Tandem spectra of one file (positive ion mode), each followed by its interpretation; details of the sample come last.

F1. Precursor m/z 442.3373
59.0496:999[C3H7O+] 117.0911:334[C6H13O2+] 133.0651:156[C9H9O+] 175.1332:133[C9H19O3+] 57.0340:110[C3H5O+] 89.0599:65[C4H9O2+] 115.0757:56[C6H11O2+] 233.1754:48[C12H25O4+] 425.3108:39 87.0441:36
Which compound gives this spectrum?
[M+NH4]+ of C21H44O8, probably PPG (7), CC(O)COC(C)COC(C)COC(C)COC(C)COC(C)COC(C)CO. Likely class: Organooxygen compounds. It comes off at 3.0 min.
Candidates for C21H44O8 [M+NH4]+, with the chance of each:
  84% PPG (7), CC(O)COC(C)COC(C)COC(C)COC(C)COC(C)COC(C)CO
  3% CC(O)COCC(C)OCC(C)OCC(C)OCC(C)OCC(C)OCC(C)O
  13% something else

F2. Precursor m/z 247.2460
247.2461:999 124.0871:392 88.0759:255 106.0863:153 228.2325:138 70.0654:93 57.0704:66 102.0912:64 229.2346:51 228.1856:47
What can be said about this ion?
Ion formula C14H32NO2+; adduct and structure open. What was isolated is the M+1 isotope of that ion. It comes off at 3.0 min.

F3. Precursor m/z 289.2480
226.1805:999[C13H24NO2+ (loss of C2H9NO)] 180.1752:111[C12H22N+] 90.9765:107 107.0858:102[C8H11+] 244.1910:100[C13H26NO3+ (loss of C2H7N)] 228.2329:86[C14H30NO+ (loss of CH3NO2)] 95.0857:85[C7H11+] 109.1014:84[C8H13+] 81.0703:77[C6H9+] 173.1326:43
Identity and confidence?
Best ion formula, uncertain: C15H33N2O3+. It comes off at 3.0 min.

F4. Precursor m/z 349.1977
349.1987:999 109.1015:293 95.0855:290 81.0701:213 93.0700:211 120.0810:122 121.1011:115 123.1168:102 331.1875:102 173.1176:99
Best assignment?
Mass differences fit H2O to 331.1875. Candidate ion formulas, none certain: C15H29N2O7+ (91% of fragment height); C16H33N2O2S2+ (87% of fragment height). If right, neutral C15H28N2O7, [M+H]+. Under C15H29N2O7+: fragment formulas: 331.1875 C15H27N2O6+, 173.1176 C9H17O3+, 123.1168 C9H15+, 121.1011 C9H13+, 120.0810 C8H10N+, 109.1015 C8H13+, 95.0855 C7H11+, 93.0700 C7H9+, 81.0701 C6H9+. It comes off at 3.0 min.

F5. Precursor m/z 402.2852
97.0648:999[C6H9O+] 321.2057:772[C19H29O4+ (loss of C2H11NO2)] 289.1795:565[C18H25O3+] 307.1898:420[C18H27O4+ (loss of C3H13NO2)] 339.2171:321[C19H31O5+ (loss of C2H9NO)] 223.1331:281 237.1484:121 271.1692:114[C18H23O2+] 303.1952:92[C19H27O3+ (loss of C2H13NO3)] 255.1599:69[C14H23O4+]
What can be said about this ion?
Ion C21H40NO6+, likely [M+NH4]+ of C21H36O6; structure open. It comes off at 3.0 min.

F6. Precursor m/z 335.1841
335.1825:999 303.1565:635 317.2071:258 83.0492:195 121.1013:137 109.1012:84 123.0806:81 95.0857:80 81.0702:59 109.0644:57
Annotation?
Small ions: 123.0806 C8H11O+, 121.1013 C9H13+, 109.1012 C8H13+, 95.0857 C7H11+, 83.0492 C5H7O+, 81.0702 C6H9+. It comes off at 3.1 min.

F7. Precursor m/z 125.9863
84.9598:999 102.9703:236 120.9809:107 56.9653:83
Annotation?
Likely calcium adduct ion: CaC3H4NO2+. It comes off at 3.1 min.

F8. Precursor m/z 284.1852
163.0758:999 89.0599:939 133.0857:560 121.1015:514[C9H13+] 249.1850:490 81.0701:393[C6H9+] 239.1491:335 73.0289:320[C3H5O2+] 59.0497:309[C3H7O+] 95.0855:286[C7H11+]
What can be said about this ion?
Ion C15H26NO4+, likely [M+NH4]+ of C15H22O4; structure open. This scan alone may not settle the call. It comes off at 3.1 min.

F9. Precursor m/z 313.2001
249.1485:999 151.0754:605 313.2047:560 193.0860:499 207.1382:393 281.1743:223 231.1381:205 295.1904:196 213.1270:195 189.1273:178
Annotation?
Mass differences fit H2O to 295.1904, CH4O to 281.1743. Candidate ion formulas, none certain: C17H29O5+ (87% of fragment height). Under C17H29O5+: peaks explained: 295.1904 C17H27O4+, 281.1743 C16H25O4+, 249.1485 C15H21O3+, 231.1381 C15H19O2+, 213.1270 C15H17O+, 207.1382 C13H19O2+, 151.0754 C9H11O2+. It comes off at 3.1 min.

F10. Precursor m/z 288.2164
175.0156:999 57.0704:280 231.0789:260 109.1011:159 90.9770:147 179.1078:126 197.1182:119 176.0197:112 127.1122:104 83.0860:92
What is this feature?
Best ion formula, uncertain: C15H30NO4+. This scan alone may not settle the call. Some main peaks are unassigned, so the spectrum may be mixed. It comes off at 3.1 min.

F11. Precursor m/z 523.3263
185.1326:999[C14H17+] 223.1490:882[C17H19+] 183.1171:548[C14H15+] 203.1429:456[C14H19O+] 229.1585:444[C16H21O+] 159.1171:439[C12H15+] 195.1169:422[C15H15+] 211.1488:364[C16H19+] 81.0701:363[C6H9+] 253.1587:359[C18H21O+]
Best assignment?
Best ion formula, uncertain: C29H47O8+. It comes off at 3.1 min.

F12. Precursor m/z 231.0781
175.0157:999[C6H8O4P+ (loss of C4H8)] 57.0705:255[C4H9+] 149.1328:58 81.0704:41[C6H9+] 189.1281:36 93.0698:34 148.0872:33 171.1163:31
Which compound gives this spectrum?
Ion C10H16O4P+, likely [M+H]+ of C10H15O4P; structure open. It comes off at 3.1 min.
Candidates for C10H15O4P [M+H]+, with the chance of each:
  10% (4-tert-butylphenyl) dihydrogen phosphate, CC(C)(C)c1ccc(OP(=O)(O)O)cc1
  90% something else

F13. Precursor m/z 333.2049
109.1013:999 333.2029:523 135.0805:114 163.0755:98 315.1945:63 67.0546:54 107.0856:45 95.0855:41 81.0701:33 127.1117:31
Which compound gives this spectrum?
Candidate ion formulas, none certain: C20H29O4+ (94% of fragment height). Under C20H29O4+: main product ions: 315.1945 C20H27O3+, 163.0755 C10H11O2+, 135.0805 C9H11O+, 109.1013 C8H13+, 107.0856 C8H11+, 95.0855 C7H11+, 67.0546 C5H7+. It comes off at 3.2 min.

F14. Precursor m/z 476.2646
119.0856:999[C9H11+] 135.0806:539[C9H11O+] 117.0700:279[C9H9+] 133.0646:213[C9H9O+] 81.0702:129[C6H9+] 107.0854:115[C8H11+] 151.0756:108[C9H11O2+] 89.0598:104 127.0389:81[C6H7O3+] 133.0854:79
Which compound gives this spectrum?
Best ion formula, uncertain: C26H38NO7+. Another ion of the same compound would help confirm this. It comes off at 3.2 min.

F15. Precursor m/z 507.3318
223.1484:999[C17H19+] 185.1326:612[C14H17+] 195.1170:528[C15H15+] 203.1432:400[C14H19O+] 253.1585:386[C18H21O+] 209.1332:313[C16H17+] 181.1013:308[C14H13+] 227.1434:275[C16H19O+] 235.1483:272[C18H19+] 159.1169:251[C12H15+]
What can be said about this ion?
Ion C29H47O7+, likely [M+H]+ of C29H46O7; structure open. It comes off at 3.2 min.

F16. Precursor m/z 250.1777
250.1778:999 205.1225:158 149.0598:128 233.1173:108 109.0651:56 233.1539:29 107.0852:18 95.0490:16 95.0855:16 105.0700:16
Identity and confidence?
Ion formula C13H25NNaO2+; adduct and structure open. Another ion of the same compound would help confirm this. It comes off at 3.2 min.

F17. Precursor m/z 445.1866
119.0856:999[C9H11+] 149.0597:165[C9H9O2+] 69.0338:142[C4H5O+] 133.0650:115[C9H9O+] 135.0803:75[C9H11O+] 147.0661:65[C6H11O4+] 107.0860:62[C8H11+] 83.0496:56[C5H7O+] 85.0286:41[C4H5O2+] 129.0549:40[C6H9O3+]
What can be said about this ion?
Ion C24H29O8+, likely [M+H]+ of C24H28O8; structure open. It comes off at 3.2 min.

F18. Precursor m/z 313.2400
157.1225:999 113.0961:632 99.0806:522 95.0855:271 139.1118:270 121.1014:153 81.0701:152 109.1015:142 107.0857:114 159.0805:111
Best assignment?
Possibly a dimer of the ion at 157.1225. Small ions: 121.1014 C9H13+, 113.0961 C7H13O+, 109.1015 C8H13+, 107.0857 C8H11+, 99.0806 C6H11O+, 95.0855 C7H11+, 81.0701 C6H9+. It comes off at 3.2 min.

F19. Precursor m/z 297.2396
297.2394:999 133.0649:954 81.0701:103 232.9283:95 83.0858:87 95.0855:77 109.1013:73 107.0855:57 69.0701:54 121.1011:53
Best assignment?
Ion formula C16H34NaO3+; adduct and structure open. Another ion of the same compound would help confirm this. It comes off at 3.2 min.

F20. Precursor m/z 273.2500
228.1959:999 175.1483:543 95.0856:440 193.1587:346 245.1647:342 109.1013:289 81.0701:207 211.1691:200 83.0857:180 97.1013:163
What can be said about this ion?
No confident match or formula. It comes off at 3.3 min.

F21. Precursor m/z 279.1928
279.1927:999[C15H28NaO3+ precursor] 149.0237:145 80.9480:105 107.0858:97[C8H11+] 95.0857:92[C7H11+] 109.1014:47[C8H13+] 81.0702:44[C6H9+] 123.0808:42[C8H11O+] 145.1014:39[C11H13+] 133.1016:39[C10H13+]
Annotation?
Ion formula C15H28NaO3+; adduct and structure open. Another ion of the same compound would help confirm this. It comes off at 3.3 min.

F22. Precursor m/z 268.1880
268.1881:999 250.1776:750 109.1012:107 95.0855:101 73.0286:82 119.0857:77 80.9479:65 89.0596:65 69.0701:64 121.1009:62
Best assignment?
Mass differences fit H2O to 250.1776. Small ions: 89.0596 C4H9O2+, 73.0286 C3H5O2+, 69.0701 C5H9+. Candidate ion formulas, none certain: C13H27NNaO3+ (89% of fragment height). It comes off at 3.3 min.

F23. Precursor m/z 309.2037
309.2025:999[C16H30NaO4+ precursor] 109.1012:245[C8H13+] 95.0857:214[C7H11+] 81.0700:205[C6H9+] 179.1069:179 121.1013:110[C9H13+] 95.0493:102[C6H7O+] 273.1837:90 85.0651:81[C5H9O+] 291.1927:73[C16H28NaO3+ (loss of H2O)]
What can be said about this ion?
Ion C16H30NaO4+, likely [M+Na]+ of C16H30O4; structure open. This scan alone may not settle the call. It comes off at 3.3 min.

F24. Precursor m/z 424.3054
102.0914:999[C5H12NO+] 424.3076:329[C24H42NO5+ precursor] 123.1169:240[C9H15+] 81.0700:99[C6H9+] 130.0651:98[C9H8N+] 95.0856:75[C7H11+] 83.0495:31
Annotation?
Ion C24H42NO5+, likely [M+H]+ of C24H41NO5; structure open. It comes off at 3.3 min.

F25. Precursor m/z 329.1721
329.1725:999[C18H26NaO4+ precursor] 155.1068:504[C9H15O2+] 115.0390:254[C5H7O3+] 95.0856:208[C7H11+] 113.0962:173[C7H13O+] 101.0708:164 123.1169:148[C9H15+] 156.1101:118 97.0648:107[C6H9O+] 81.0700:107[C6H9+]
Annotation?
Best ion formula, uncertain: C18H26NaO4+. It comes off at 3.3 min.

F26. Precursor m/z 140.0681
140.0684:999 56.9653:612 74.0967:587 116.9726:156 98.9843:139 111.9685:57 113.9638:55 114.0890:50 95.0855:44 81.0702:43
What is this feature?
No confident match or formula. It comes off at 3.3 min.

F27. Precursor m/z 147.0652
123.9645:999 69.0338:846[C4H5O+ (loss of C2H6O3)] 147.0653:832[C6H11O4+ precursor] 124.0150:584 85.0286:427[C4H5O2+ (loss of C2H6O2)] 83.0493:382[C5H7O+ (loss of CH2O2 + H2O)] 103.0392:310[C4H7O3+ (loss of C2H4O)] 111.0441:212[C6H7O2+ (loss of 2 H2O)] 64.9276:196 71.0494:184[C4H7O+ (loss of C2H4O3)]
Annotation?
Ion formula C6H11O4+; adduct and structure open. It comes off at 3.3 min.
Candidates, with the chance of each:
  21% Isosorbide, OC1COC2C(O)COC12 as [M+H]+
  8% 1,5-anhydro-glucitol, OCC1OCC(O)C(O)C1O as [M+H-H2O]+
  7% Arabino-2-deoxyhexose, OCC1OC(O)CC(O)C1O as [M+H-H2O]+
  5% 2-[(1R)-1,2-dihydroxyethyl]oxolane-3,4-diol, OCC(O)C1OCC(O)C1O as [M+H-H2O]+
  3% 5-[(1R)-1,2-dihydroxyethyl]oxolane-2,4-diol, OCC(O)C1OC(O)CC1O as [M+H-H2O]+
  56% something else

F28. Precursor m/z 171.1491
171.1493:999[C9H19N2O+ precursor] 89.0711:883[C3H9N2O+ (loss of C6H10)] 100.1121:775[C6H14N+ (loss of C3H5NO)] 148.9771:669 72.0447:551[C3H6NO+ (loss of C6H13N)] 142.1467:451 88.9527:369 130.9664:231 83.0857:216[C6H11+ (loss of C3H8N2O)] 55.0548:137[C4H7+]
Best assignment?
Ion C9H19N2O+, likely [M+H]+ of C9H18N2O; structure open. It comes off at 3.3 min.
Candidates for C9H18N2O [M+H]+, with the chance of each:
  32% 3-Cyclohexyl-1,1-dimethylurea, CN(C)C(=O)NC1CCCCC1
  4% 1-Cyclohexyl-3-ethylurea, CCNC(=O)NC1CCCCC1
  64% something else

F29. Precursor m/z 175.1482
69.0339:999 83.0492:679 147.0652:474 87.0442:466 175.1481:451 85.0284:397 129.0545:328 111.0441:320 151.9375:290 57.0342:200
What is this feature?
Best ion formula, uncertain: C13H19+. May be an in-source fragment. Some main peaks are unassigned, so the spectrum may be mixed. It comes off at 3.4 min.

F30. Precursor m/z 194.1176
194.1177:999[C11H16NO2+ precursor] 135.0441:528[C8H7O2+ (loss of C3H9N)] 58.0656:183[C3H8N+] 107.0491:31[C7H7O+ (loss of C4H9NO)] 109.1012:30[C8H13+ (loss of C3H3NO2)] 89.0600:29 57.0704:22[C4H9+] 149.1333:21 95.0857:19
Which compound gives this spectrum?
Ion C11H16NO2+, likely [M]+ of C11H16NO2; structure open. It comes off at 3.4 min.
Candidates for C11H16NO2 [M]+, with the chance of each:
  57% (4-carboxyphenyl)methyl-trimethylazanium, C[N+](C)(C)Cc1ccc(C(=O)O)cc1
  6% (3-carboxyphenyl)methyl-trimethylazanium, C[N+](C)(C)Cc1cccc(C(=O)O)c1
  37% something else

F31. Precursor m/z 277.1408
277.1411:999[C14H22NaO4+ precursor] 159.1171:109[C12H15+] 107.0860:88[C8H11+] 69.0702:67[C5H9+] 149.0238:62 93.0701:60[C7H9+] 121.1016:54[C9H13+] 119.0856:53[C9H11+] 161.0969:50[C11H13O+] 133.1011:46[C10H13+]
What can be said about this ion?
Ion C14H22NaO4+, likely [M+Na]+ of C14H22O4; structure open. This scan alone may not settle the call. It comes off at 3.4 min.

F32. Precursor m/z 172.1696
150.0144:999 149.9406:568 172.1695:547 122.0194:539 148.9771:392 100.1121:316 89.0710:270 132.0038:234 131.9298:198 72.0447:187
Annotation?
Ion C10H22NO+, likely [M+H]+ of C10H21NO; structure open. Some main peaks are unassigned, so the spectrum may be mixed. It comes off at 3.4 min.

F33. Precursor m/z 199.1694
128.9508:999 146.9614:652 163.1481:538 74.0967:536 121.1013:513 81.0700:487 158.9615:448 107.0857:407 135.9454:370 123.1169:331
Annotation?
Ion C12H23O2+, likely [M+H]+ of C12H22O2; structure open. Some main peaks are unassigned, so the spectrum may be mixed. It comes off at 3.4 min.

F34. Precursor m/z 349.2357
349.2360:999[C21H33O4+ precursor] 113.0599:280[C6H9O2+] 81.0700:99[C6H9+] 95.0856:98[C7H11+] 93.0700:44[C7H9+] 107.0857:35[C8H11+] 121.1010:34[C9H13+] 69.0704:34[C5H9+] 123.1166:33[C9H15+] 109.1016:32[C8H13+]
Annotation?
Best ion formula, uncertain: C21H33O4+. This scan alone may not settle the call. It comes off at 3.4 min.

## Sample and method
Source given for the study: environmental samples
Instrument: Q Exactive
Study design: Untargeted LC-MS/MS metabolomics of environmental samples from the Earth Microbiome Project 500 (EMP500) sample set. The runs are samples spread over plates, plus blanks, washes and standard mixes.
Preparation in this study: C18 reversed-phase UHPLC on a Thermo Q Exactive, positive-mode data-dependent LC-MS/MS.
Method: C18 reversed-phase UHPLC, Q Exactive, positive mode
Data set: EMP 500 Metabolomics
Keywords: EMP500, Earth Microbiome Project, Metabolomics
